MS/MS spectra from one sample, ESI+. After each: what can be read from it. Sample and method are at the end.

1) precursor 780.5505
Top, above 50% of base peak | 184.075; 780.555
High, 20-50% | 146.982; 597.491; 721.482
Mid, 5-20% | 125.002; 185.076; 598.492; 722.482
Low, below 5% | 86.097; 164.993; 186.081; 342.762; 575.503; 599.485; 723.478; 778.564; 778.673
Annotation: Tentative composition C42H80NNaO8P+. Class: Glycerophospholipids. RT 569 s.
Peak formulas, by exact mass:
- 780.555 C42H80NNaO8P+ (precursor)
- 721.482 C39H71NaO8P+ loss of C3H9N
- 597.491 C39H65O4+
- 184.075 C12H10NO+
- 146.982 C2H5NaO4P+

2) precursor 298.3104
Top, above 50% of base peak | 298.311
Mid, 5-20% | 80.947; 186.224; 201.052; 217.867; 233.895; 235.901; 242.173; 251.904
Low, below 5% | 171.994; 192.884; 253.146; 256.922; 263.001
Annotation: Tentative composition C19H40NO+. RT 571 s.

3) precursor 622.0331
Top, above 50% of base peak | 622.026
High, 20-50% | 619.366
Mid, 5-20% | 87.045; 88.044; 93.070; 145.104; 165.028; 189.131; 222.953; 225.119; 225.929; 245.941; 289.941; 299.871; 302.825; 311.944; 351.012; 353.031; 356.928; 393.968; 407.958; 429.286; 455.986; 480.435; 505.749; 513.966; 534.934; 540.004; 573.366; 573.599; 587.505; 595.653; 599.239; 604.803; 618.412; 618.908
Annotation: Formula: undetermined. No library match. RT 574 s.

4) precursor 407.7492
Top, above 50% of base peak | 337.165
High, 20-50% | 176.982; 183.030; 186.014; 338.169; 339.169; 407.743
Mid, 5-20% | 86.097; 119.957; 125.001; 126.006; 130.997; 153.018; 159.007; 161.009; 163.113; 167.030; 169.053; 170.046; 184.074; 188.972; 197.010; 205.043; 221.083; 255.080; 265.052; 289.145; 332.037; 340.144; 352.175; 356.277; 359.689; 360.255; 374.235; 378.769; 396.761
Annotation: Formula: undetermined. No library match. RT 588 s.

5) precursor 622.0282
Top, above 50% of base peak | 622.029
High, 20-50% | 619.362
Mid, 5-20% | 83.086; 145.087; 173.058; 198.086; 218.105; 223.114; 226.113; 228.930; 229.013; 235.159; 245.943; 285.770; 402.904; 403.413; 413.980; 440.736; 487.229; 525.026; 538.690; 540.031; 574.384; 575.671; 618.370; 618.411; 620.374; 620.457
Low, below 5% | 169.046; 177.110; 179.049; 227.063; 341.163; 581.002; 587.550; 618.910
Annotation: Formula: undetermined. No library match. RT 588 s.

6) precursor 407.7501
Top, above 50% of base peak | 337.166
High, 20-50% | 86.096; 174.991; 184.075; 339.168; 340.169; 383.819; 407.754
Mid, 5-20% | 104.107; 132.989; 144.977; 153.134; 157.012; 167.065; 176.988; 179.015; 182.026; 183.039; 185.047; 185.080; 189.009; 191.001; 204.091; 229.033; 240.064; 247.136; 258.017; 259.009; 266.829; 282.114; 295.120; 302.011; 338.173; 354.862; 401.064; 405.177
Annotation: Formula: undetermined. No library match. RT 591 s.

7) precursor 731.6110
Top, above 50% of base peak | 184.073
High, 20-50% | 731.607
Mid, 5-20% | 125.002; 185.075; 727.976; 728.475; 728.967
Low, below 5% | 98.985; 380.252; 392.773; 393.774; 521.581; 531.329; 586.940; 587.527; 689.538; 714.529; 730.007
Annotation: Tentative composition C41H84N2O6P+. Class: Sphingolipids. RT 591 s.
Peak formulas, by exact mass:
- 731.607 C41H84N2O6P+ (precursor)
- 184.073 C5H15NO4P+

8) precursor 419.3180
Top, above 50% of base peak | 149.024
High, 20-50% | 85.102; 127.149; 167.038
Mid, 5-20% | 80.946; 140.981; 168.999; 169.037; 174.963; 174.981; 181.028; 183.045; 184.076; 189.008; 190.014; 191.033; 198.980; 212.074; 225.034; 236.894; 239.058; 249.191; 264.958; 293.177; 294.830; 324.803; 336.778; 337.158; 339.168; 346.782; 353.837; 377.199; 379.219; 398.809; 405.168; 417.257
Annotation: Tentative composition C26H43O4+. Class: Benzene and substituted derivatives. RT 600 s.
Peak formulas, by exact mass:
- 293.177 C17H25O4+
- 149.024 C8H5O3+
- 127.149 C9H19+
- 85.102 C6H13+
Chance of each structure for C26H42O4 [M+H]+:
- Diisononyl phthalate, CC(C)CCCCCCOC(=O)c1ccccc1C(=O)OCCCCCCC(C)C 0.10
- none of these 0.90

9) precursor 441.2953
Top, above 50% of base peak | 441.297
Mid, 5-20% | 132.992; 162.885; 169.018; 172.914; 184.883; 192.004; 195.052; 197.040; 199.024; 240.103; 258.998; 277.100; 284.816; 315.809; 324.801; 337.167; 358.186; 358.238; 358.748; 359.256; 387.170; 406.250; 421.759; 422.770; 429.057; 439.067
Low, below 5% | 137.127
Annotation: Composition C26H42NaO4+; not identified further. Another ion of the same compound would help confirm this. RT 601 s.

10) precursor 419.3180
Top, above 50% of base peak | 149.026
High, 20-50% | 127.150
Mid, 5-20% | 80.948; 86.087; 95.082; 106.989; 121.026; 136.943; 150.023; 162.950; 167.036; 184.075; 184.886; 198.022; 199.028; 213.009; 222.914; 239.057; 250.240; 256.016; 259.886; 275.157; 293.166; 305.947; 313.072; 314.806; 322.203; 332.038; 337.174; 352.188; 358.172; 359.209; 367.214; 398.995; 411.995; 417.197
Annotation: Tentative composition C26H43O4+. Much of the strong signal is not assigned to this ion. RT 602 s.

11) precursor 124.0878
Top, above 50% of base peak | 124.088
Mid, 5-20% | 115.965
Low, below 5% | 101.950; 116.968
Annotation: Likely formula C6H9N3 ([M+H]+, ion C6H10N3+). RT 602 s.

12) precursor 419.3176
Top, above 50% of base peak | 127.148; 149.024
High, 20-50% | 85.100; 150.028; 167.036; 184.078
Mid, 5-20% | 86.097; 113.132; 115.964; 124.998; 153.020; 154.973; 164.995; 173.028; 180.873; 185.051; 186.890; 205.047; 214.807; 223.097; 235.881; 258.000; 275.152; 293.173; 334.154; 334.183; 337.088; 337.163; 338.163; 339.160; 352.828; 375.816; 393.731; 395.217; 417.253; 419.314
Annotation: Formula: undetermined. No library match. RT 603 s.

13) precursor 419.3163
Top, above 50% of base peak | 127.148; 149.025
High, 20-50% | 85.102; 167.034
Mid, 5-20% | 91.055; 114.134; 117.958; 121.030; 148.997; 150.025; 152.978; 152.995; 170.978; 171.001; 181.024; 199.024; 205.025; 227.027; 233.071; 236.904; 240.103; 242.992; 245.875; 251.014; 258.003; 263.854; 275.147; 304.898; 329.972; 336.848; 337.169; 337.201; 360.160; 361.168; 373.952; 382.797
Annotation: Likely formula C26H42O4 ([M+H]+, ion C26H43O4+). Much of the strong signal is not assigned to this ion. RT 604 s.

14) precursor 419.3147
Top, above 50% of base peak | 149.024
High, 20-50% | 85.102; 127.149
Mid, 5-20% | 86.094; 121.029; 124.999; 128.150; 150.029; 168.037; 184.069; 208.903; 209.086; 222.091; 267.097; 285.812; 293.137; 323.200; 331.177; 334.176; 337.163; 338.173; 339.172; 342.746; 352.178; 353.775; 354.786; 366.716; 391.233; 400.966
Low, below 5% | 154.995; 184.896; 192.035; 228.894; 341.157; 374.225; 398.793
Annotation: Formula: undetermined. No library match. RT 609 s.

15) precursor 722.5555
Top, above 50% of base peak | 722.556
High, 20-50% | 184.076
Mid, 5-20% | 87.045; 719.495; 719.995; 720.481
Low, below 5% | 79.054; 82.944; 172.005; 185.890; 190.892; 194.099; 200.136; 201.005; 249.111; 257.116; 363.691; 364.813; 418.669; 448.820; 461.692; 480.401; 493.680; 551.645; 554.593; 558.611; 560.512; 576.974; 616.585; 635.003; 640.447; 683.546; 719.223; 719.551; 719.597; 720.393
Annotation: Formula: undetermined. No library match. RT 629 s.

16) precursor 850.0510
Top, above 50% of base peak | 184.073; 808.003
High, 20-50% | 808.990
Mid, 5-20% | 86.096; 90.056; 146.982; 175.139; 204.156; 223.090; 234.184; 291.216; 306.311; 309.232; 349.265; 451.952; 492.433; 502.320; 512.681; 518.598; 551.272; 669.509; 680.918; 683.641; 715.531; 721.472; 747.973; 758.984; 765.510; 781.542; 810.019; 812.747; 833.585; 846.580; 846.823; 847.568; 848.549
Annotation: Losses from the precursor: C3H6 to 808.003. Formula: undetermined. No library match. RT 644 s.

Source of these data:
Organism or sample type: Mus musculus
Acquired on: Bruker impact HD (Q-TOF)
Preparation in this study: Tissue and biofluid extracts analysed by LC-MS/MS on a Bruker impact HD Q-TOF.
Sample: time: embryonic day 17.5; material: serum; treatment: saline (vehicle control)
Dataset: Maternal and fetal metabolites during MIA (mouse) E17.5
Tags: Microbiome, pregnancy, fetomaternal
